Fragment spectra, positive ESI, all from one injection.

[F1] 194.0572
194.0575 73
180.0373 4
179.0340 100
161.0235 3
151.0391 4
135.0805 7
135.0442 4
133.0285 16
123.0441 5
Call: Likely calcium adduct ion: CaC4H14N2O4+. RT = 130 s

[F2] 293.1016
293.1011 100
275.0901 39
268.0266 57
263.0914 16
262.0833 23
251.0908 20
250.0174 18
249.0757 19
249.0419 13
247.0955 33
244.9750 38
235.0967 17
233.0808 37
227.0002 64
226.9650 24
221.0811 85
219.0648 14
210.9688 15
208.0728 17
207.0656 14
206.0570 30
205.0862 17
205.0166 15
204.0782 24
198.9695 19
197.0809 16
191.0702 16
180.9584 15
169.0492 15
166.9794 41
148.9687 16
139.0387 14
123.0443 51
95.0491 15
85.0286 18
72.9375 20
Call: Best ion formula, uncertain: C15H17O6+. Another ion of the same compound would help confirm this. RT = 132 s.
Peak formulas, by exact mass: 85.0286 = C4H5O2+ | 95.0491 = C6H7O+ | 123.0443 = C7H7O2+ | 139.0387 = C7H7O3+ | 169.0492 = C8H9O4+ | 191.0702 = C11H11O3+ | 197.0809 = C10H13O4+ (loss of C5H4O2) | 204.0782 = C12H12O3+• | 205.0862 = C12H13O3+ (loss of C3H4O3) | 206.0570 = C11H10O4+• | 207.0656 = C11H11O4+ (loss of C4H6O2) | 208.0728 = C11H12O4+• | 219.0648 = C12H11O4+ (loss of C3H6O2) | 221.0811 = C12H13O4+ (loss of C3H4O2) | 233.0808 = C13H13O4+ (loss of C2H4O2) | 235.0967 = C13H15O4+ (loss of C2H2O2) | 247.0955 = C14H15O4+ (loss of CH2O2) | 249.0757 = C13H13O5+ (loss of C2H4O) | 251.0908 = C13H15O5+ (loss of C2H2O) | 262.0833 = C14H14O5+• | 263.0914 = C14H15O5+ (loss of CH2O) | 293.1011 = C15H17O6+ precursor

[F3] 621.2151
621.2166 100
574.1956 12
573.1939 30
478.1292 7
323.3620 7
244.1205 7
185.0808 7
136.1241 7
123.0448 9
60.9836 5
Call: Composition C28H38NaO14+; not identified further. This scan alone may not settle the call. RT = 133 s.
Peak formulas, by exact mass: 123.0448 = C7H7O2+ | 185.0808 = C9H13O4+ | 478.1292 = C17H27NaO14+• | 573.1939 = C27H34NaO12+ (loss of CH4O2) | 621.2166 = C28H38NaO14+ precursor

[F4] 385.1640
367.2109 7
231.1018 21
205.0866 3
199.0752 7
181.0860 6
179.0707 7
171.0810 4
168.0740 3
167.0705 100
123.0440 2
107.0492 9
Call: Likely formula C22H24O6 ([M+H]+, ion C22H25O6+). RT = 133 s.
Peak formulas, by exact mass: 107.0492 = C7H7O+ | 167.0705 = C9H11O3+ | 171.0810 = C12H11O+ | 179.0707 = C10H11O3+ | 181.0860 = C10H13O3+ | 199.0752 = C13H11O2+ | 231.1018 = C14H15O3+

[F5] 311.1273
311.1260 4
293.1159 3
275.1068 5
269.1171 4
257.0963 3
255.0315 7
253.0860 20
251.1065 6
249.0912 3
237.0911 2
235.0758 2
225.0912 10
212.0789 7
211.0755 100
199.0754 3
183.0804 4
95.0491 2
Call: Composition C19H19O4+; not identified further. This scan alone may not settle the call. RT = 135 s.
Peak formulas, by exact mass: 183.0804 = C13H11O+ | 211.0755 = C14H11O2+ | 225.0912 = C15H13O2+ (loss of C4H6O2) | 251.1065 = C17H15O2+ (loss of C2H4O2) | 253.0860 = C16H13O3+ (loss of C3H6O) | 269.1171 = C17H17O3+ (loss of C2H2O) | 275.1068 = C19H15O2+ (loss of 2 H2O) | 311.1260 = C19H19O4+ precursor

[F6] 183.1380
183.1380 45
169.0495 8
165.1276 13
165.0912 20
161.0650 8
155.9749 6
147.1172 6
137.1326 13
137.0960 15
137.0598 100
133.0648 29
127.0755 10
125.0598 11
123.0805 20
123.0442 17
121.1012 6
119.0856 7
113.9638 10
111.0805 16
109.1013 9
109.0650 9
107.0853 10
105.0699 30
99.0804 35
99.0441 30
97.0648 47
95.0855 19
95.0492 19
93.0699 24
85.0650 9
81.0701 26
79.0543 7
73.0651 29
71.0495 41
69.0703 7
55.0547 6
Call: Likely formula C11H18O2 ([M+H]+, ion C11H19O2+). RT = 136 s.
Peak formulas, by exact mass: 55.0547 = C4H7+ | 69.0703 = C5H9+ | 71.0495 = C4H7O+ | 73.0651 = C4H9O+ | 79.0543 = C6H7+ | 81.0701 = C6H9+ | 85.0650 = C5H9O+ (loss of C6H10O) | 93.0699 = C7H9+ (loss of C4H10O2) | 95.0492 = C6H7O+ (loss of C5H12O) | 95.0855 = C7H11+ (loss of C4H8O2) | 97.0648 = C6H9O+ (loss of C5H10O) | 99.0441 = C5H7O2+ (loss of C6H12) | 99.0804 = C6H11O+ (loss of C5H8O) | 105.0699 = C8H9+ (loss of C3H10O2) | 107.0853 = C8H11+ (loss of C3H8O2) | 109.0650 = C7H9O+ (loss of C4H10O) | 109.1013 = C8H13+ (loss of C3H6O2) | 111.0805 = C7H11O+ (loss of C4H8O) | 119.0856 = C9H11+ (loss of C2H8O2) | 121.1012 = C9H13+ (loss of C2H6O2) | 123.0805 = C8H11O+ (loss of C3H8O) | 125.0598 = C7H9O2+ (loss of C4H10) | 127.0755 = C7H11O2+ (loss of C4H8) | 137.0960 = C9H13O+ (loss of C2H6O) | 137.1326 = C10H17+ (loss of CH2O2) | 147.1172 = C11H15+ (loss of 2 H2O) | 165.1276 = C11H17O+ (loss of H2O) | 183.1380 = C11H19O2+ precursor

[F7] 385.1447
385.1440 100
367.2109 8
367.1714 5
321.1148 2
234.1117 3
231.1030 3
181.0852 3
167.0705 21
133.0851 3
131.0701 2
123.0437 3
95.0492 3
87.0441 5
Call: By mass alone: 131.0701 C6H11O3+, 95.0492 C6H7O+, 87.0441 C4H7O2+. RT = 138 s

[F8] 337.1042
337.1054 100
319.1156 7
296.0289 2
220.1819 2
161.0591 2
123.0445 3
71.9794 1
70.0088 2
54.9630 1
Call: Composition C18H18NaO5+; not identified further. Another ion of the same compound would help confirm this. RT = 138 s

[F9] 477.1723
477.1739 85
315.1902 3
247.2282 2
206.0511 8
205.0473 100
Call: Best ion formula, uncertain: C22H30NaO10+. RT = 138 s.
Peak formulas, by exact mass: 205.0473 = C9H10NaO4+ | 477.1739 = C22H30NaO10+ precursor

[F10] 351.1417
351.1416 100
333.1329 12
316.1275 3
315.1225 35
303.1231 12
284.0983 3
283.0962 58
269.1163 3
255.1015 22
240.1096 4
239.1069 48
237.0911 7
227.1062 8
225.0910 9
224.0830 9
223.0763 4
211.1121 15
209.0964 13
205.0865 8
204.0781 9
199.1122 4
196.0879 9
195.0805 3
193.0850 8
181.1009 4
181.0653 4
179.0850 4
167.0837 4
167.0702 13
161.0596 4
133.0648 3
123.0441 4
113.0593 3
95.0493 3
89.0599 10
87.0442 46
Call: By mass alone: 123.0441 C7H7O2+, 95.0493 C6H7O+, 89.0599 C4H9O2+, 87.0442 C4H7O2+. Often a marker: 89.0599 (polyethylene glycol unit); isomers are possible. RT = 139 s

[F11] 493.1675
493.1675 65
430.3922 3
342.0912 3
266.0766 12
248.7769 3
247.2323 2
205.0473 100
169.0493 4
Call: Likely formula C22H30O11 ([M+Na]+, ion C22H30NaO11+). This scan alone may not settle the call. RT = 139 s.
Candidates for C22H30O11 [M+Na]+, with the chance of each: COc1cc(C(O)C(CO)Oc2c(OC)cc(C(O)C(O)CO)cc2OC)cc(OC)c1O (in silico): 0.15 | not listed: 0.85
Peak formulas, by exact mass: 205.0473 = C9H10NaO4+ | 266.0766 = C11H15NaO6+• | 493.1675 = C22H30NaO11+ precursor

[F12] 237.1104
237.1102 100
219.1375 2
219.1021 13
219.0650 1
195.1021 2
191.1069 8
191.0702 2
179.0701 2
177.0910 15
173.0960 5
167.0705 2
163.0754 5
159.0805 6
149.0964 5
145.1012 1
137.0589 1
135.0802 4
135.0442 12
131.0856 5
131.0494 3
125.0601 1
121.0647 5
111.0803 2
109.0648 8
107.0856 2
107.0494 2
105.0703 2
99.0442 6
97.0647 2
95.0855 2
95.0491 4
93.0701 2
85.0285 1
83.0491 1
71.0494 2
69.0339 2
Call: By mass alone: 145.1012 C11H13+, 131.0856 C10H11+, 125.0601 C7H9O2+, 121.0647 C8H9O+, 111.0803 C7H11O+, 109.0648 C7H9O+, 107.0856 C8H11+, 99.0442 C5H7O2+, 97.0647 C6H9O+, 95.0855 C7H11+, 95.0491 C6H7O+, 93.0701 C7H9+, 85.0285 C4H5O2+, 83.0491 C5H7O+, 71.0494 C4H7O+, 69.0339 C4H5O+. RT = 140 s

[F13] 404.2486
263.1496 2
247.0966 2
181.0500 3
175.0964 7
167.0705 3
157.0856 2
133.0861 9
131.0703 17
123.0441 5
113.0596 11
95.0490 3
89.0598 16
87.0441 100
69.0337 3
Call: Best ion formula, uncertain: C16H38NO10+. Another ion of the same compound would help confirm this. RT = 140 s.
Peak formulas, by exact mass: 87.0441 = C4H7O2+ | 89.0598 = C4H9O2+ | 113.0596 = C6H9O2+ | 123.0441 = C7H7O2+ | 131.0703 = C6H11O3+ | 133.0861 = C6H13O3+ | 175.0964 = C8H15O4+

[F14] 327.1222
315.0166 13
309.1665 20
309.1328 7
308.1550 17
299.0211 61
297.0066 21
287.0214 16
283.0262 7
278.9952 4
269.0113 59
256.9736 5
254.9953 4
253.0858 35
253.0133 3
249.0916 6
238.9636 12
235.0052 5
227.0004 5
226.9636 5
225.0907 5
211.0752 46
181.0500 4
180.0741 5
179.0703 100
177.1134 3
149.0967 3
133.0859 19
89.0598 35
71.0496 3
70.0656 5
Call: Best ion formula, uncertain: C19H19O5+. RT = 141 s

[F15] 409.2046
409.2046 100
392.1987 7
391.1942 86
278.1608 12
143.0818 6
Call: Precursor loses H2O to 391.1942. By mass alone: 143.0818 C6H11N2O2+. Tentative formulas, best first: C14H29N6O8+ (78% of fragment height). RT = 141 s

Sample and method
Instrument: Q Exactive
Run type: blank
Method: C18 RP-UHPLC Q Exactive positive
Dataset: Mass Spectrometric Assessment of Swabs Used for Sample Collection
